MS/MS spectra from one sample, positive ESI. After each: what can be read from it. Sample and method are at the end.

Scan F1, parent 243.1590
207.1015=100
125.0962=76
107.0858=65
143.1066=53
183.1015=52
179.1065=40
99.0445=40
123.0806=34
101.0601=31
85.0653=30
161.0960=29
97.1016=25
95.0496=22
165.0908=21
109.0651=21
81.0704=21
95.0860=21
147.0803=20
Ion C13H23O4+, likely [M+H]+ of C13H22O4; structure open. Estimated probability 0.90. Eluted at 150 s.
Assigned peaks: m/z 81.0704 C6H9+ | m/z 85.0653 C5H9O+ | m/z 95.0496 C6H7O+ | m/z 95.0860 C7H11+ | m/z 97.1016 C7H13+ | m/z 99.0445 C5H7O2+ | m/z 101.0601 C5H9O2+ | m/z 107.0858 C8H11+ | m/z 109.0651 C7H9O+ | m/z 143.1066 C8H15O2+ | m/z 147.0803 C10H11O+ (loss of C3H12O3) | m/z 161.0960 C11H13O+ (loss of C2H10O3) | m/z 165.0908 C10H13O2+ (loss of C3H10O2) | m/z 179.1065 C11H15O2+ (loss of C2H8O2) | m/z 183.1015 C10H15O3+ (loss of C3H8O)

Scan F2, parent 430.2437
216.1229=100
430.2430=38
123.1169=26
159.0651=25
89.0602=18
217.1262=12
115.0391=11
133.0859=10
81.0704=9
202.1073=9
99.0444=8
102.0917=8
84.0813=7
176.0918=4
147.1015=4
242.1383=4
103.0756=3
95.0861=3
[M+H]+ of C21H35NO8, probably COC(=O)CCC(=O)OCCN1C(C)(C)CC(OC(=O)CCC(=O)OC)CC1(C)C. Estimated probability 0.76. Eluted at 157 s.
Chance of each structure for C21H35NO8 [M+H]+: COC(=O)CCC(=O)OCCN1C(C)(C)CC(OC(=O)CCC(=O)OC)CC1(C)C, p=76% | other, p=24%
Assigned peaks: m/z 81.0704 C6H9+ | m/z 84.0813 C5H10N+ tetrahydropyridinium (piperidine type) | m/z 89.0602 C4H9O2+ from *CCC(=O)OC | m/z 99.0444 C5H7O2+ | m/z 102.0917 C5H12NO+ | m/z 115.0391 C5H7O3+ from *C(=O)CCC(=O)OC | m/z 123.1169 C9H15+ | m/z 133.0859 C6H13O3+ | m/z 159.0651 C7H11O4+ from *CCOC(=O)CCC(=O)OC | m/z 202.1073 C9H16NO4+ | m/z 216.1229 C10H18NO4+ | m/z 430.2430 C21H36NO8+ (precursor)

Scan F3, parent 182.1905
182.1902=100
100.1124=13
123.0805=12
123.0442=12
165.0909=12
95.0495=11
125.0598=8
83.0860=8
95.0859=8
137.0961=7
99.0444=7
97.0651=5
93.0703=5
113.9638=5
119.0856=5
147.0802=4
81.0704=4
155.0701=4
Composition C12H24N+; not identified further. Eluted at 148 s.

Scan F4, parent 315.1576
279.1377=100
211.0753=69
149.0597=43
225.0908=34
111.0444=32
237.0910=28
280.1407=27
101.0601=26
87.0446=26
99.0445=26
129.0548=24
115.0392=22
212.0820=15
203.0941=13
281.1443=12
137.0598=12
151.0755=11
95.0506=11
Tentative composition C19H23O4+. This scan alone may not settle the call. Estimated probability 0.57. Eluted at 145 s.
Chance of each structure for C19H22O4 [M+H]+: Oc1ccc2cc1Oc1ccc(cc1)CCC(O)CC(O)CC2, p=16% | Oc1ccc2cc1Oc1ccc(cc1)CCCCC(O)C(O)C2 (in silico), p=3% | other, p=81%
Assigned peaks: m/z 87.0446 C4H7O2+ | m/z 99.0445 C5H7O2+ | m/z 101.0601 C5H9O2+ | m/z 111.0444 C6H7O2+ | m/z 115.0392 C5H7O3+ | m/z 129.0548 C6H9O3+ | m/z 137.0598 C8H9O2+ | m/z 149.0597 C9H9O2+ | m/z 151.0755 C9H11O2+ | m/z 211.0753 C14H11O2+ | m/z 225.0908 C15H13O2+ (loss of C4H10O2) | m/z 237.0910 C16H13O2+ (loss of C3H10O2) | m/z 279.1377 C19H19O2+ (loss of 2 H2O)

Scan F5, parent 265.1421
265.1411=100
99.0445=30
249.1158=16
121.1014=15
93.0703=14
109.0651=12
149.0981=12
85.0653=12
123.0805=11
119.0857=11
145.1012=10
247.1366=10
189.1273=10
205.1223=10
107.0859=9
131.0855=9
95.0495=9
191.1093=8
Tentative composition C13H22NaO4+. Another ion of the same compound would help confirm this. Estimated probability 0.69. Eluted at 147 s.
Assigned peaks: m/z 85.0653 C5H9O+ | m/z 93.0703 C7H9+ | m/z 95.0495 C6H7O+ | m/z 99.0445 C5H7O2+ | m/z 107.0859 C8H11+ | m/z 109.0651 C7H9O+ | m/z 119.0857 C9H11+ | m/z 131.0855 C10H11+ | m/z 145.1012 C11H13+ | m/z 189.1273 C13H17O+ (loss of H5NaO3) | m/z 205.1223 C13H17O2+ (loss of H5NaO2) | m/z 265.1411 C13H22NaO4+ (precursor)

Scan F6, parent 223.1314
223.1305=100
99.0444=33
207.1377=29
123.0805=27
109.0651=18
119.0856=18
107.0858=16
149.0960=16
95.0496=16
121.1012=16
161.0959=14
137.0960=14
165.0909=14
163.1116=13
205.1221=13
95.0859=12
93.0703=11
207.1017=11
Neutral losses: H2O to 205.1221, C2H4O2 to 163.1116. Low-mass fragments fit 119.0856 C9H11+, 109.0651 C7H9O+, 107.0858 C8H11+, 99.0444 C5H7O2+, 95.0859 C7H11+, 95.0496 C6H7O+, 93.0703 C7H9+. Eluted at 156 s.

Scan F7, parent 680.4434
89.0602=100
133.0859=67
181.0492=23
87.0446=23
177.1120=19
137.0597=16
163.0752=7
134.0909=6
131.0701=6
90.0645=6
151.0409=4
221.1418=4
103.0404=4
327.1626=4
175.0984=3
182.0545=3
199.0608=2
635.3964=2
[M+NH4]+ of C30H62O15; a weak lead is OCCOCCOCCOCCOCCOCCOCCCCOCCOCCOCCOCCOCCOCCOCCO or something close to it. Class: Organooxygen compounds. Estimated probability 0.52. Eluted at 157 s.
Chance of each structure for C30H62O15 [M+NH4]+: CCOCCOCCOCCOCCOCCOCCOCCOCCOCCOCCOCCOCCOCCOCCO, p=30% | OCCOCCOCCOCCOCCOCCOCCCCOCCOCCOCCOCCOCCOCCOCCO, p=17% | other, p=53%
Assigned peaks: m/z 87.0446 C4H7O2+ | m/z 89.0602 C4H9O2+ | m/z 131.0701 C6H11O3+ | m/z 133.0859 C6H13O3+ | m/z 137.0597 C8H9O2+ | m/z 163.0752 C10H11O2+ | m/z 177.1120 C8H17O4+ | m/z 181.0492 C9H9O4+

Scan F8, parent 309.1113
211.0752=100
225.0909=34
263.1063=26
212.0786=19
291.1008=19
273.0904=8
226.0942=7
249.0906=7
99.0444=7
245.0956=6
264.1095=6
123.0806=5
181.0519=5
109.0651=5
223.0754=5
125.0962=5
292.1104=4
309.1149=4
Tentative composition C19H17O4+. Estimated probability 0.58. Eluted at 144 s.
Chance of each structure for C19H16O4 [M+H]+: O=C1C=Cc2ccc(O)c(c2)-c2cc(ccc2O)CCC(=O)C1 (in silico), p=7% | O=C1C=CC(=O)Cc2ccc(O)c(c2)-c2cc(ccc2O)CC1 (in silico), p=4% | other, p=89%
Assigned peaks: m/z 99.0444 C5H7O2+ | m/z 109.0651 C7H9O+ | m/z 211.0752 C14H11O2+ (loss of C5H6O2) | m/z 223.0754 C15H11O2+ (loss of C4H6O2) | m/z 225.0909 C15H13O2+ (loss of C4H4O2) | m/z 245.0956 C18H13O+ (loss of CH2O2 + H2O) | m/z 249.0906 C17H13O2+ (loss of C2H4O2) | m/z 263.1063 C18H15O2+ (loss of CH2O2) | m/z 273.0904 C19H13O2+ (loss of 2 H2O) | m/z 309.1149 C19H17O4+ (precursor)

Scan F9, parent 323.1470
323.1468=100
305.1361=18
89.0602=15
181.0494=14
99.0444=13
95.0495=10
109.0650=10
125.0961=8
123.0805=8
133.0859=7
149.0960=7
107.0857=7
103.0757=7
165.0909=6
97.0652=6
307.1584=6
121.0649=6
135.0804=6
Ion C15H24NaO6+, likely [M+Na]+ of C15H24O6; structure open. This scan alone may not settle the call. Estimated probability 0.79. Eluted at 148 s.
Assigned peaks: m/z 89.0602 C4H9O2+ | m/z 95.0495 C6H7O+ | m/z 97.0652 C6H9O+ | m/z 99.0444 C5H7O2+ | m/z 103.0757 C5H11O2+ | m/z 107.0857 C8H11+ | m/z 109.0650 C7H9O+ | m/z 121.0649 C8H9O+ | m/z 133.0859 C6H13O3+ | m/z 149.0960 C10H13O+ | m/z 165.0909 C10H13O2+ | m/z 181.0494 C9H9O4+ | m/z 305.1361 C15H22NaO5+ (loss of H2O) | m/z 323.1468 C15H24NaO6+ (precursor)

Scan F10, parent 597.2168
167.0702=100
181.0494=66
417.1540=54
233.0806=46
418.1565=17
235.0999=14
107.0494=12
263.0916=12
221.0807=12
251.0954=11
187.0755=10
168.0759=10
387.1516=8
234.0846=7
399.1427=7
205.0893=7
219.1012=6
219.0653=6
[M+H]+ of C28H36O14; a weak lead is COc1cc(C(=O)C2COC(c3cc(OC)c(OC4OC(CO)C(O)C(O)C4O)c(OC)c3)C2CO)cc(OC)c1O or something close to it. Class: Lignan glycosides. Estimated probability 0.51. Eluted at 157 s.
Assigned peaks: m/z 107.0494 C7H7O+ | m/z 167.0702 C9H11O3+ | m/z 181.0494 C9H9O4+ | m/z 187.0755 C12H11O2+ | m/z 219.0653 C12H11O4+ | m/z 219.1012 C13H15O3+ | m/z 221.0807 C12H13O4+ | m/z 233.0806 C13H13O4+ | m/z 263.0916 C14H15O5+ | m/z 387.1516 C14H27O12+ | m/z 417.1540 C22H25O8+

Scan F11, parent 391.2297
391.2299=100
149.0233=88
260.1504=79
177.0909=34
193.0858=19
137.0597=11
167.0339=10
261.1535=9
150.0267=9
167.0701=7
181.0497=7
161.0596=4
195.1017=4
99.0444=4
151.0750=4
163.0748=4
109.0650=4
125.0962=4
Tentative composition C17H36NaO8+. Another ion of the same compound would help confirm this. Eluted at 156 s.

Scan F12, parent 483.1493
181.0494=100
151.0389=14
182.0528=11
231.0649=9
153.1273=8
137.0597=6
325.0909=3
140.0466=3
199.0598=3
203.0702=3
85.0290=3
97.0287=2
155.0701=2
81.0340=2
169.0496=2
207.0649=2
[M+H]+ of C22H26O12; a weak lead is 4-Hydroxy-2-methoxyphenol 1-O-(6-O-syringoyl)glucoside, COc1cc(O)ccc1OC1OC(COC(=O)c2cc(OC)c(O)c(OC)c2)C(O)C(O)C1O or something close to it. Class: Tannins. Estimated probability 0.51. Eluted at 153 s.
Chance of each structure for C22H26O12 [M+H]+: COc1cc(OC2OC(COC(=O)c3cc(OC)c(O)c(OC)c3)C(O)C(O)C2O)ccc1O, p=13% | 4-Hydroxy-2-methoxyphenol 1-O-(6-O-syringoyl)glucoside, COc1cc(O)ccc1OC1OC(COC(=O)c2cc(OC)c(O)c(OC)c2)C(O)C(O)C1O, p=7% | other, p=80%
Assigned peaks: m/z 137.0597 C8H9O2+ | m/z 151.0389 C8H7O3+ | m/z 153.1273 C10H17O+ | m/z 181.0494 C9H9O4+ | m/z 231.0649 C13H11O4+

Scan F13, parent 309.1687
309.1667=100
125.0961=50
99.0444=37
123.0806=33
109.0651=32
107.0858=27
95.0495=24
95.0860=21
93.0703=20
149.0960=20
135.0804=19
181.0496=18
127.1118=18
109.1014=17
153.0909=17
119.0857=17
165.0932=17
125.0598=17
Ranked ion formulas (unconfirmed): C17H25O5+ (96% of fragment height). Assuming C17H25O5+: fragment formulas: 181.0496 C9H9O4+, 153.0909 C9H13O2+, 149.0960 C10H13O+, 127.1118 C8H15O+, 125.0598 C7H9O2+, 119.0857 C9H11+, 109.1014 C8H13+, 109.0651 C7H9O+, 107.0858 C8H11+, 99.0444 C5H7O2+, 95.0860 C7H11+, 95.0495 C6H7O+, 93.0703 C7H9+. Eluted at 157 s.

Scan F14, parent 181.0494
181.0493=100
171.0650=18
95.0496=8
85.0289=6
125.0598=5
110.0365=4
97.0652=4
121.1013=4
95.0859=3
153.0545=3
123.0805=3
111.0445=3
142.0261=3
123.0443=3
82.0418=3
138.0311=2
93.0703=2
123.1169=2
Composition C9H9O4+; not identified further. Estimated probability 0.99. Eluted at 155 s.
Assigned peaks: m/z 85.0289 C4H5O2+ (loss of C5H4O2) | m/z 93.0703 C7H9+ (loss of C2O4) | m/z 95.0496 C6H7O+ (loss of C3H2O3) | m/z 97.0652 C6H9O+ (loss of C3O3) | m/z 110.0365 C6H6O2+• | m/z 111.0445 C6H7O2+ (loss of C3H2O2) | m/z 123.0443 C7H7O2+ (loss of C2H2O2) | m/z 125.0598 C7H9O2+ (loss of C2O2) | m/z 138.0311 C7H6O3+• | m/z 142.0261 C6H6O4+• | m/z 153.0545 C8H9O3+ (loss of CO) | m/z 181.0493 C9H9O4+ (precursor)

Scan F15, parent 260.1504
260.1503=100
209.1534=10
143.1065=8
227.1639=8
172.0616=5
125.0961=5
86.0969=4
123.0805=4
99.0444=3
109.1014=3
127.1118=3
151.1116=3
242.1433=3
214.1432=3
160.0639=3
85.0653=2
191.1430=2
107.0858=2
Tentative composition C12H22NO5+. The call may need more than this one scan. Estimated probability 0.67. Eluted at 155 s.
Assigned peaks: m/z 85.0653 C5H9O+ | m/z 86.0969 C5H12N+ | m/z 99.0444 C5H7O2+ | m/z 107.0858 C8H11+ | m/z 109.1014 C8H13+ | m/z 127.1118 C8H15O+ | m/z 143.1065 C8H15O2+ | m/z 151.1116 C10H15O+ | m/z 172.0616 C7H10NO4+ (loss of C5H12O) | m/z 214.1432 C11H20NO3+ (loss of CH2O2) | m/z 260.1503 C12H22NO5+ (precursor)

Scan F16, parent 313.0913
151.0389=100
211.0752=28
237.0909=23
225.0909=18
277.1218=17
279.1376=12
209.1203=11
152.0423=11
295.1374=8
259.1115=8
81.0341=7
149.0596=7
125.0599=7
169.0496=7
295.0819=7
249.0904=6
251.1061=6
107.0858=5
Tentative composition C14H17O8+. Some main peaks are unassigned, so the spectrum may be mixed. Eluted at 145 s.

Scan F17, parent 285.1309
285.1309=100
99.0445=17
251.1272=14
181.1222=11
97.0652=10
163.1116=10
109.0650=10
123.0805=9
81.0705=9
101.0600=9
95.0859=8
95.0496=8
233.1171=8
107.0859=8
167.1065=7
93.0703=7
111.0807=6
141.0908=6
Low-mass fragments fit 111.0807 C7H11O+, 109.0650 C7H9O+, 107.0859 C8H11+, 101.0600 C5H9O2+, 99.0445 C5H7O2+, 97.0652 C6H9O+, 95.0859 C7H11+, 95.0496 C6H7O+, 93.0703 C7H9+, 81.0705 C6H9+. Eluted at 155 s.

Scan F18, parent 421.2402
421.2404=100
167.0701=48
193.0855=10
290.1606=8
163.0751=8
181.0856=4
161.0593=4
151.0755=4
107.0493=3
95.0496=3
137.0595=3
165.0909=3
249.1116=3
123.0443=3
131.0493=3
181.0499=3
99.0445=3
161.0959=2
Low-mass fragments fit 123.0443 C7H7O2+, 107.0493 C7H7O+, 99.0445 C5H7O2+, 95.0496 C6H7O+. Ranked ion formulas (unconfirmed): C24H37O4S+ (93% of fragment height); C18H38NaO9+ (89% of fragment height). Eluted at 148 s.

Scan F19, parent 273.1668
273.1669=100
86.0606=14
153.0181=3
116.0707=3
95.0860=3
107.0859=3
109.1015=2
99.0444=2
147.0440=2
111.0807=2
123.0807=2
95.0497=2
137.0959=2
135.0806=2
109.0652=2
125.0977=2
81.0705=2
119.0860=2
Ion C12H26NaO5+, likely [M+Na]+ of C12H26O5; structure open. Another ion of the same compound would help confirm this. Estimated probability 0.84. Eluted at 151 s.
Assigned peaks: m/z 81.0705 C6H9+ | m/z 95.0497 C6H7O+ | m/z 95.0860 C7H11+ | m/z 99.0444 C5H7O2+ | m/z 107.0859 C8H11+ | m/z 109.0652 C7H9O+ | m/z 109.1015 C8H13+ | m/z 111.0807 C7H11O+ | m/z 119.0860 C9H11+ | m/z 137.0959 C9H13O+ | m/z 273.1669 C12H26NaO5+ (precursor)

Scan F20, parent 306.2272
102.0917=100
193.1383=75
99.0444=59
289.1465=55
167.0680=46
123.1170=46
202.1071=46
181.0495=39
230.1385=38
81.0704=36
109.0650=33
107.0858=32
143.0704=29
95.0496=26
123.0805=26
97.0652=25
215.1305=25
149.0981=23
Tentative composition C15H32NO5+. Another ion of the same compound would help confirm this. Estimated probability 0.74. Eluted at 148 s.
Assigned peaks: m/z 81.0704 C6H9+ | m/z 95.0496 C6H7O+ | m/z 97.0652 C6H9O+ | m/z 99.0444 C5H7O2+ | m/z 102.0917 C5H12NO+ | m/z 107.0858 C8H11+ | m/z 109.0650 C7H9O+ | m/z 123.1170 C9H15+ | m/z 143.0704 C7H11O3+

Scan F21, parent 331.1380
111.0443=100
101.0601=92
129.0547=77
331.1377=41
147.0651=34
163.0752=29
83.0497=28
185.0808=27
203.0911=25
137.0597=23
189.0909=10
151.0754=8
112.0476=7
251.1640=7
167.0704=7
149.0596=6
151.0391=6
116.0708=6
Ion C15H23O8+, likely [M+H]+ of C15H22O8; structure open. Estimated probability 0.75. Eluted at 156 s.
Assigned peaks: m/z 83.0497 C5H7O+ | m/z 101.0601 C5H9O2+ | m/z 111.0443 C6H7O2+ | m/z 129.0547 C6H9O3+ | m/z 137.0597 C8H9O2+ | m/z 147.0651 C6H11O4+ | m/z 149.0596 C9H9O2+ | m/z 151.0391 C8H7O3+ | m/z 151.0754 C9H11O2+ | m/z 163.0752 C10H11O2+ | m/z 167.0704 C9H11O3+ | m/z 185.0808 C9H13O4+ | m/z 189.0909 C12H13O2+ | m/z 203.0911 C9H15O5+ | m/z 331.1377 C15H23O8+ (precursor)

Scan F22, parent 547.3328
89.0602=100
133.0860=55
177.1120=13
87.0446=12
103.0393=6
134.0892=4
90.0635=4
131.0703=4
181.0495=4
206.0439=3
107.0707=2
[M+H]+ of C24H50O13, probably dodecaethylene glycol, OCCOCCOCCOCCOCCOCCOCCOCCOCCOCCOCCOCCO. Class: Organooxygen compounds. Estimated probability 0.83. Eluted at 146 s.
Chance of each structure for C24H50O13 [M+H]+: dodecaethylene glycol, OCCOCCOCCOCCOCCOCCOCCOCCOCCOCCOCCOCCO, p=83% | other, p=17%
Assigned peaks: m/z 87.0446 C4H7O2+ | m/z 89.0602 C4H9O2+ from *CCOCCO | m/z 103.0393 C4H7O3+ | m/z 133.0860 C6H13O3+ from *CCOCCOCCO | m/z 177.1120 C8H17O4+ from *CCOCCOCCOCCO

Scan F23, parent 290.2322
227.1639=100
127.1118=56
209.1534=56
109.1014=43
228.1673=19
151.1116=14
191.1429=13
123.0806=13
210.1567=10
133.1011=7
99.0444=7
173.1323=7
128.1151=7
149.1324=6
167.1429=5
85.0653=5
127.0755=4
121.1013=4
Ion C15H32NO4+, likely [M+NH4]+ of C15H28O4; structure open. Estimated probability 0.86. Eluted at 154 s.
Assigned peaks: m/z 85.0653 C5H9O+ | m/z 99.0444 C5H7O2+ | m/z 109.1014 C8H13+ | m/z 127.0755 C7H11O2+ | m/z 127.1118 C8H15O+ | m/z 133.1011 C10H13+ | m/z 149.1324 C11H17+ | m/z 151.1116 C10H15O+ | m/z 173.1323 C13H17+ | m/z 191.1429 C13H19O+ (loss of C2H13NO3) | m/z 209.1534 C13H21O2+ (loss of C2H11NO2) | m/z 227.1639 C13H23O3+ (loss of C2H9NO)

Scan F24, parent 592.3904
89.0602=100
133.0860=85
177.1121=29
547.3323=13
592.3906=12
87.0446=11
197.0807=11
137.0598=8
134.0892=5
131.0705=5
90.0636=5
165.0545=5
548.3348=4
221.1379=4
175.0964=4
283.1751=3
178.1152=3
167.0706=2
Ion C26H58NO13+, likely [M+NH4]+ of C26H54O13; structure open. Class: Organooxygen compounds. Estimated probability 0.77. Eluted at 147 s.
Chance of each structure for C26H54O13 [M+NH4]+: CCOCCOCCOCCOCCOCCOCCOCCOCCOCCOCCOCCOCCO, p=43% | OCCOCCOCCOCCOCCOCCCCOCCOCCOCCOCCOCCOCCO, p=5% | other, p=52%
Assigned peaks: m/z 87.0446 C4H7O2+ | m/z 89.0602 C4H9O2+ | m/z 131.0705 C6H11O3+ | m/z 133.0860 C6H13O3+ | m/z 137.0598 C8H9O2+ | m/z 165.0545 C9H9O3+ | m/z 177.1121 C8H17O4+ | m/z 197.0807 C10H13O4+ | m/z 221.1379 C10H21O5+ | m/z 547.3323 C24H51O13+ (loss of C2H7N) | m/z 592.3906 C26H58NO13+ (precursor)

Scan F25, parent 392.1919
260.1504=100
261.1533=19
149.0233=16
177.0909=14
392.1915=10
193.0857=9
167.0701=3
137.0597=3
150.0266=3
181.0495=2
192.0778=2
Reads as magnesium adduct ion (MgC16H33N2O5Cl+). Estimated probability 0.54. Eluted at 153 s.

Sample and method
Source given for the study: environmental samples
Acquired on: Q-Exactive
Preparation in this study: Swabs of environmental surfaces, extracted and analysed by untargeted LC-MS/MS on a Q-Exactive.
Material: environmental swab
Setting: human habitat
Study: MS Human Habitat Group 2
